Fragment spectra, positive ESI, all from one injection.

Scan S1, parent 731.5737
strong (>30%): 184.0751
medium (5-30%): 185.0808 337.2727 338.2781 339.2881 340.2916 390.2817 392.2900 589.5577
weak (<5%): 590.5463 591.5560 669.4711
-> Best ion formula, uncertain: C41H81NO7P+. What was isolated is the M+1 isotope of that ion. (p = 0.74). Eluted at 751 s.

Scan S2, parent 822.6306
strong (>30%): 184.0745
medium (5-30%): 146.9851 [C4H4O4P+] 185.0732 761.5457 763.5561 [C45H80O7P+ (loss of C3H9N)] 818.6014 819.5829 820.6181 822.6254
weak (<5%): 317.3370 638.5467 639.5654 759.5131 760.5309 762.5457 764.5602
-> Likely the lipid PC O-40:5 (C48H88NO7P, [M+H]+). A better scan would help confirm this. (p = 0.79). Eluted at 752 s.

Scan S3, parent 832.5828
strong (>30%): 184.0748
medium (5-30%): 81.0720 146.9806 149.1278 185.0779 186.0766 359.0334 361.2693 367.2054 389.3717 627.5300 648.6023 [C45H78NO+] 649.5172 650.5301 653.6067 766.5693 [C44H81NO7P+ (loss of C4H2O)] 773.5095 [C45H74O8P+ (loss of C3H9N)] 774.5157 775.5232 [C45H76O8P+ (loss of C3H7N)] 791.5680 830.6895 832.5776 [precursor]
-> Likely the lipid PC 40:7 (C48H82NO8P, [M+H]+). (p = 0.82). Eluted at 758 s.

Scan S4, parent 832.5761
strong (>30%): 146.9829 [C4H4O4P+] 184.0731
medium (5-30%): 86.1022 126.1371 147.9874 272.1486 [C13H22NO5+] 337.2755 350.2677 [C21H36NO3+] 360.2678 361.2787 430.2188 517.3841 [C32H53O5+] 581.2863 649.5115 764.5610 [C44H79NO7P+ (loss of C4H4O)] 771.4727 773.4961 773.6166 775.5259 [C45H76O8P+ (loss of C3H7N)] 776.5830 789.5723 [C47H82O7P+ (loss of HNCO)] 828.6766
-> Likely the lipid PC 40:7 (C48H82NO8P, [M+H]+). A better scan would help confirm this. (p = 0.76). Eluted at 759 s.

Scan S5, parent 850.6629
strong (>30%): 184.0769
medium (5-30%): 86.0973 [C5H12N+] 125.0030 356.0733 655.4796 668.5966 [C44H78NO3+] 782.5577 790.5845 792.6003 793.5998 794.6183 796.6080 808.9735 818.0248 846.5889 848.5627 848.6762 850.6540
weak (<5%): 667.5861
-> C50H93NO7P+; most likely C50H92NO7P as [M+H]+. No structure assigned. (p = 0.74). Eluted at 760 s.

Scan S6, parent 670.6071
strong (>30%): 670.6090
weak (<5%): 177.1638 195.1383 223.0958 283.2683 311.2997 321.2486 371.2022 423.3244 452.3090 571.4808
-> The ion is C42H81NNaO3+. This ion alone may not settle the call. Eluted at 760 s.

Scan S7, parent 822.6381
strong (>30%): 184.0745
medium (5-30%): 146.9817 185.0788 759.5295 761.5388 762.5378 763.5596 [C45H80O7P+ (loss of C3H9N)] 764.5485 818.5857 820.6233 822.6379 [precursor]
weak (<5%): 249.1509 297.1401 615.5750 [C41H75O3+] 760.5250 795.5955
-> Likely the lipid PC O-40:5 (C48H88NO7P, [M+H]+). A better scan would help confirm this. (p = 0.85). Eluted at 763 s.

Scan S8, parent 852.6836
strong (>30%): 184.0748
medium (5-30%): 104.1053 [C5H14NO+] 146.9867 221.2278 [C16H29+] 434.2481 599.5229 724.5043 789.5807 791.5892 795.6006 808.0118 850.6785 852.6805
weak (<5%): 349.0950 387.2327 [C27H31O2+] 552.3412 720.5928 792.5743 794.5096 810.0027 810.5333 848.6355
-> C50H95NO7P+; most likely C50H94NO7P as [M+H]+. No structure assigned. (p = 0.74). Eluted at 765 s.

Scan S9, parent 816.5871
strong (>30%): 184.0745 757.5134 [C43H75NaO7P+ (loss of C3H9N)] 816.5896 [precursor]
medium (5-30%): 146.9835 [C4H4O4P+] 185.0812 207.9975 [C3H8NNaO6P+] 611.5416 [C41H71O3+] 633.5182 634.5250 758.5090 [C42H74NNaO7P+ (loss of C4H10)] 759.5239 [C43H77NaO7P+ (loss of C3H7N)] 761.5462
weak (<5%): 164.1598 186.0779 420.2824 635.5153 635.5597 637.5461 760.5368 814.5571
-> Best ion formula, uncertain: C46H84NNaO7P+. Likely class: Glycerophospholipids. (p = 0.66). Eluted at 772 s.

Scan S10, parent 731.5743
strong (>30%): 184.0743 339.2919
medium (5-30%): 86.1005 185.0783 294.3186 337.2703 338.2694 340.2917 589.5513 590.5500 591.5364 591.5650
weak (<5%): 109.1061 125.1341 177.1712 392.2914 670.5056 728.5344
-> Best ion formula, uncertain: C41H81NO7P+. What was isolated is the M+1 isotope of that ion. (p = 0.85). Eluted at 772 s.

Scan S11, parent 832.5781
strong (>30%): 184.0747 832.5873 [precursor]
medium (5-30%): 146.9861 185.0739 465.2414 [C25H38O6P+] 628.5381 649.5136 650.5139 650.7264 652.5380 653.5425 692.6018 764.5499 773.5107 [C45H74O8P+ (loss of C3H9N)] 773.5958 774.5220 775.5140 776.5970
weak (<5%): 589.3699 776.5126 777.6022 828.5618
-> Likely the lipid PC 40:7 (C48H82NO8P, [M+H]+). (p = 0.74). Eluted at 773 s.

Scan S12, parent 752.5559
strong (>30%): 184.0751 361.2725 [C23H37O3+] 362.2747 392.2903
medium (5-30%): 123.1195 164.0094 [C4H7NO4P+] 185.0767 186.0808 201.1662 269.2248 [C20H29+] 307.3001 [C21H39O+] 337.2765 339.2957 363.2904 [C23H39O3+] 387.2871 [C25H39O3+] 390.2794 [C27H36NO+] 416.2983 609.5254 611.5350 [C41H71O3+] 613.5505 750.5345 752.5662
-> Best ion formula, uncertain: C43H79NO7P+. Likely class: Glycerophospholipids. (p = 0.90). Eluted at 774 s.

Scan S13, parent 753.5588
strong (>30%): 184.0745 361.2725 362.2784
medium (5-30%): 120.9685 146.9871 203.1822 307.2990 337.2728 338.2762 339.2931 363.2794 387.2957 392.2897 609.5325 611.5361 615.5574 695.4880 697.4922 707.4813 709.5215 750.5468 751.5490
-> Best ion formula, uncertain: C43H79NO7P+. What was isolated is the M+1 isotope of that ion. (p = 0.77). Eluted at 776 s.

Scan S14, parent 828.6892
strong (>30%): 184.0743
medium (5-30%): 137.0972 [C9H13O+] 146.9822 165.1421 185.0756 463.2213 479.2798 619.6095 649.5148 [C36H74O7P+] 766.5872 773.5058 785.5450 787.5504 824.6461 826.6621 828.6835 [precursor]
weak (<5%): 124.9985 [C2H6O4P+] 215.1777 [C16H23+] 647.5143 648.5032 658.6326 825.5266
-> C48H95NO7P+; most likely C48H94NO7P as [M+H]+. No structure assigned. A better scan would help confirm this. (p = 0.72). Eluted at 776 s.

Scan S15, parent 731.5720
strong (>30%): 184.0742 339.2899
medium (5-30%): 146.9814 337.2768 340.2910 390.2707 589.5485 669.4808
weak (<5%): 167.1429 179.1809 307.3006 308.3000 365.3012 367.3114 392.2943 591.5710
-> Best ion formula, uncertain: C41H81NO7P+. What was isolated is the M+1 isotope of that ion. (p = 0.57). Eluted at 777 s.

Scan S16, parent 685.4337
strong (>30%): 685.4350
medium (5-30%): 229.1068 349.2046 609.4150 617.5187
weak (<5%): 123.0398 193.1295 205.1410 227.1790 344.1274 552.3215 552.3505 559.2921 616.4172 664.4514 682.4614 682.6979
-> Best ion formula, uncertain: C42H63NaO4P+. This ion alone may not settle the call. Eluted at 780 s.

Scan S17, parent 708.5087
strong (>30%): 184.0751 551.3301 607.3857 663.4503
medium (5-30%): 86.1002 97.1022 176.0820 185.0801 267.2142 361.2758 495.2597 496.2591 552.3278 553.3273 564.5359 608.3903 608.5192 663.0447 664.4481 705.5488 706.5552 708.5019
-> Losses from the precursor: C2H7N to 663.4503. Fragments with one fitting formula: 97.1022 C7H13+. No confident formula. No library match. Eluted at 783 s.

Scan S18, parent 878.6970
strong (>30%): 184.0741
medium (5-30%): 819.6176 [C49H88O7P+ (loss of C3H9N)] 876.6707 878.7068 [precursor]
weak (<5%): 87.1039 125.0046 342.2688 536.2677 672.6417 673.6494 808.5607 816.5808 818.6556 820.6232 [C48H87NO7P+ (loss of C4H10)]
-> C52H97NO7P+; most likely C52H96NO7P as [M+H]+. No structure assigned. A better scan would help confirm this. (p = 0.81). Eluted at 788 s.

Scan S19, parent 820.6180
strong (>30%): 184.0745
medium (5-30%): 185.0787 761.5410 [C45H78O7P+ (loss of C3H9N)] 763.5621 [C45H80O7P+ (loss of C3H7N)] 818.5991 820.6168 [precursor]
weak (<5%): 146.9843 757.5127 759.5198 760.5264 762.5585 817.5975
-> A weak lead: PC O-40:6, C48H86NO7P, [M+H]+. A better scan would help confirm this. (p = 0.66). Eluted at 789 s.

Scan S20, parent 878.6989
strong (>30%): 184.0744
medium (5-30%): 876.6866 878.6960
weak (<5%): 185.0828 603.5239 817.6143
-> C52H97NO7P+; most likely C52H96NO7P as [M+H]+. No structure assigned. (p = 0.84). Eluted at 792 s.

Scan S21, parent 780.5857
strong (>30%): 184.0739
medium (5-30%): 146.9812 185.0781 186.0750 [C8H12NO4+] 337.2718 [C21H37O3+] 338.2685 [C20H36NO3+] 339.2882 [C21H39O3+] 361.2744 [C23H37O3+] 387.2896 [C25H39O3+] 389.3038 [C25H41O3+] 392.2915 606.5587 639.5688 [C43H75O3+]
weak (<5%): 147.1147 203.1830 362.2735 363.2863 [C23H39O3+] 364.2863 388.2975 518.2211 605.5372 694.0155
-> Best ion formula, uncertain: C45H83NO7P+. (p = 0.74). Eluted at 800 s.

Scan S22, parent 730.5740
strong (>30%): 184.0733 337.2708 [C21H37O3+] 339.2869 [C21H39O3+]
medium (5-30%): 95.0965 147.1172 [C11H15+] 163.1488 [C12H19+] 186.0831 247.2421 [C18H31+] 307.2978 [C21H39O+] 308.3013 338.2717 340.2874 364.2927 390.2808 391.2781 392.2944 587.5433 [C39H71O3+] 589.5473 591.5257 620.6382 680.0475 690.7910
-> Best ion formula, uncertain: C41H81NO7P+. (p = 0.74). Eluted at 807 s.

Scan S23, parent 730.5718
strong (>30%): 184.0748 337.2713 [C21H37O3+] 339.2880 [C21H39O3+]
medium (5-30%): 95.0909 110.0762 110.1008 135.1138 188.9186 238.9250 265.2500 [C18H33O+] 292.2988 [C20H38N+] 305.2872 338.2709 [C20H36NO3+] 340.2932 366.3109 [C19H45NO3P+] 390.2786 393.3032 409.8456 503.2341 588.5442 [C35H75NO3P+] 589.5507 [C39H73O3+] 591.5637
-> Best ion formula, uncertain: C41H81NO7P+. Likely class: Glycerophospholipids. (p = 0.74). Eluted at 808 s.

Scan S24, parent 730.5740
strong (>30%): 184.0731 339.2896 [C21H39O3+]
medium (5-30%): 98.9870 120.0826 138.0601 155.0129 294.3138 [C20H40N+] 307.2945 337.2655 338.2715 340.2941 362.2731 390.2726 [C20H41NO4P+] 392.2935 506.2788 527.2318 550.6547 578.7680 589.5615 [C36H78O3P+] 614.1421 652.4250 669.6747
-> Best ion formula, uncertain: C41H81NO7P+. Likely class: Glycerophospholipids. (p = 0.81). Eluted at 810 s.

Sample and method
Organism: Homo sapiens
Mass spectrometer: maXis
This injection: blank injection
Material: sputum
Clinical group: cystic fibrosis
Method: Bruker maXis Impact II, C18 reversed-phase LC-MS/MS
Extract: ethyl acetate and methanol
Project: Longitudinal CF Sputum Samples
